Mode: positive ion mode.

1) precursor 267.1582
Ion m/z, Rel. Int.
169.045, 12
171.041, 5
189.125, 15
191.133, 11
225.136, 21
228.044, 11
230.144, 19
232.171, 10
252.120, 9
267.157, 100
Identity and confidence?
The ion is C15H23O4+. A better scan would help confirm this. Eluted at 9.5 min.

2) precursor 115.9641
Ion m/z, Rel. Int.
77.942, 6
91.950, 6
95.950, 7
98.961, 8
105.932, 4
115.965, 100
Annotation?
Reads as inorganic or metal-containing ion. A better scan would help confirm this. Estimated probability 0.60. Eluted at 10.0 min.

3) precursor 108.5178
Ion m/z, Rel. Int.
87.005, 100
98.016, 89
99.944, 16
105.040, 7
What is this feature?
Reads as inorganic or metal-containing ion. A better scan would help confirm this. Estimated probability 0.78. Eluted at 10.0 min.

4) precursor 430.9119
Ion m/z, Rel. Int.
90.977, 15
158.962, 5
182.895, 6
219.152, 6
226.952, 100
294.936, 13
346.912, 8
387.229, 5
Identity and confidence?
Reads as inorganic or metal-containing ion. Estimated probability 0.80. Eluted at 9.9 min.

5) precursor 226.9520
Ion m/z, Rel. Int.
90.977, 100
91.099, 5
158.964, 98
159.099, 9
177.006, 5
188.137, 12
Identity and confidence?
Reads as salt cluster ion (C3HO4F3Na3+). A better scan would help confirm this. Estimated probability 0.95. Eluted at 9.9 min.

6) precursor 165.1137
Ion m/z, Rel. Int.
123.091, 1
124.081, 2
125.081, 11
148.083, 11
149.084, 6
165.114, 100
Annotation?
Best ion formula, uncertain: C8H13N4+. A better scan would help confirm this. Eluted at 9.9 min.

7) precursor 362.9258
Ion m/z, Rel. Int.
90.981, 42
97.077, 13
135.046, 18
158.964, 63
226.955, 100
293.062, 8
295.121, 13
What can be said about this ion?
Reads as inorganic or metal-containing ion. Estimated probability 0.80. Eluted at 9.9 min.

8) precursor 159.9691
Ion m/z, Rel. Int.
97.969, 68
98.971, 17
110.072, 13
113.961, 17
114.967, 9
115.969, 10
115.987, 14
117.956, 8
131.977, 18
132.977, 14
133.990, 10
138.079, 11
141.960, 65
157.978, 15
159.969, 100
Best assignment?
Reads as inorganic or metal-containing ion. Estimated probability 0.80. Eluted at 10.0 min.

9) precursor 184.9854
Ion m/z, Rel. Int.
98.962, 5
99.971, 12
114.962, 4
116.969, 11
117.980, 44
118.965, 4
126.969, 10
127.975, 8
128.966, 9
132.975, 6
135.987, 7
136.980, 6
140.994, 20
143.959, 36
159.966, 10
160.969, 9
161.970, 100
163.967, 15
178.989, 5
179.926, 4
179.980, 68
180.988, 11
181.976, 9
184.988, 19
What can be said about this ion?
Reads as inorganic or metal-containing ion. Estimated probability 0.80. Eluted at 10.0 min.

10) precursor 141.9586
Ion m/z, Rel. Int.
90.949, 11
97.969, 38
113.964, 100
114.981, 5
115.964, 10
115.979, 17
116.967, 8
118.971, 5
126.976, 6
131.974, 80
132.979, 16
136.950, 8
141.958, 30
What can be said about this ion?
Reads as inorganic or metal-containing ion. Estimated probability 0.80. Eluted at 10.0 min.

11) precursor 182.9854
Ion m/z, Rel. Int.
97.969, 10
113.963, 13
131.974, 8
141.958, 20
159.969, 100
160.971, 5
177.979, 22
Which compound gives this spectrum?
Reads as inorganic or metal-containing ion. Estimated probability 0.80. Eluted at 10.0 min.

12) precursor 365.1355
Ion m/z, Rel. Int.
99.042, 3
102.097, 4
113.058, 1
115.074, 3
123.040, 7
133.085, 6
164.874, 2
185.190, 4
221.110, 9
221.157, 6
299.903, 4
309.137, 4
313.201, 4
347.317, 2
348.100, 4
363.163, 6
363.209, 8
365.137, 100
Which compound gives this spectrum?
Best ion formula, uncertain: C20H22NaO5+. Another ion of the same compound would help confirm this. Eluted at 9.9 min.

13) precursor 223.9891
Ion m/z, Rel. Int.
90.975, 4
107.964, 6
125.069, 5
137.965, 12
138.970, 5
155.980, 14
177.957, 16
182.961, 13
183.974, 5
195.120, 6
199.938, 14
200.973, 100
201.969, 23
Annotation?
Reads as inorganic or metal-containing ion. Estimated probability 0.80. Eluted at 9.9 min.

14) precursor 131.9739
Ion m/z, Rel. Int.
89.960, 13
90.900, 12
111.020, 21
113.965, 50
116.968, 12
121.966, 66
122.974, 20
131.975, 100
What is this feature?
Reads as inorganic or metal-containing ion. Estimated probability 0.80. Eluted at 10.0 min.

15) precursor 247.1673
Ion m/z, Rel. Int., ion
124.087, 100, C6H10N3+
148.087, 4, C8H10N3+ (C4H9N3 lost)
165.113, 5, C8H13N4+ (C4H6N2 lost)
189.118, 14, 
205.083, 4, 
247.167, 32, C12H19N6+ precursor
What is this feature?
Best ion formula, uncertain: C12H19N6+. Estimated probability 0.74. Eluted at 9.9 min.

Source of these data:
Mass spectrometer: maXis
Sample metadata: run type: blank
Dataset: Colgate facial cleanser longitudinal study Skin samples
